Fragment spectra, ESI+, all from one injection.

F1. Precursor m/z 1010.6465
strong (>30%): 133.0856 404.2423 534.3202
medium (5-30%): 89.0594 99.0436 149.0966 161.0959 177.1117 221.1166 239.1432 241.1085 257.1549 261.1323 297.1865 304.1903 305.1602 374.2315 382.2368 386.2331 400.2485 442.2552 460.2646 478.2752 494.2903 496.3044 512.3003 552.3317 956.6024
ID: Low-mass fragments fit 149.0966 C10H13O+, 89.0594 C4H9O2+. Commonly read as 89.0594 (polyethylene glycol unit), though other structures fit. Elutes at 6.6 min.

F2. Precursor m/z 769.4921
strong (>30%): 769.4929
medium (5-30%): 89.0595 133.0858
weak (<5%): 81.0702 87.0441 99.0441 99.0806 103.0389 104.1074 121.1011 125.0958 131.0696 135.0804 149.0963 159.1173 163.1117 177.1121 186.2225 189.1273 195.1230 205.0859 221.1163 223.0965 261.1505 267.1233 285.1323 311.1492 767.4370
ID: Low-mass fragments fit 163.1117 C11H15O+, 159.1173 C12H15+, 149.0963 C10H13O+, 135.0804 C9H11O+, 121.1011 C9H13+, 104.1074 C5H14NO+, 103.0389 C4H7O3+, 99.0806 C6H11O+, 99.0441 C5H7O2+, 89.0595 C4H9O2+, 87.0441 C4H7O2+, 81.0702 C6H9+. Commonly read as 104.1074 (choline), 89.0595 (polyethylene glycol unit), though other structures fit. Elutes at 6.6 min.

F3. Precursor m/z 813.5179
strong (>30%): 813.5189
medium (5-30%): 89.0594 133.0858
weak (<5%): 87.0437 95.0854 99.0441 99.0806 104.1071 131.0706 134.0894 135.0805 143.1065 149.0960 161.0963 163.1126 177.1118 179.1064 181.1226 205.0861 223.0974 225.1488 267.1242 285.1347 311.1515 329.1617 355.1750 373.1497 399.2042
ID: Low-mass fragments fit 149.0960 C10H13O+, 143.1065 C8H15O2+, 135.0805 C9H11O+, 131.0706 C6H11O3+, 104.1071 C5H14NO+, 99.0806 C6H11O+, 99.0441 C5H7O2+, 95.0854 C7H11+, 89.0594 C4H9O2+, 87.0437 C4H7O2+. Commonly read as 89.0594 (polyethylene glycol unit), though other structures fit. Elutes at 6.6 min.

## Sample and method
Organism or sample type: Ostreopsis
Acquired on: LTQ Orbitrap Elite
Preparation in this study: Culture supernatant extracted by solid phase extraction on PPL at pH 2 or pH 8, eluted with methanol; LC-MS/MS on LTQ Orbitrap Elite, HCD 25 fragmentation in some runs.
Material: culture supernatant
Method: HCD 25 fragmentation
Extract: PPL solid phase extraction at pH 8
Dataset: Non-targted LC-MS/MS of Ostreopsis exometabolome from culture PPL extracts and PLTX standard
Keywords: Ostreopsis, DOM, exometabolome
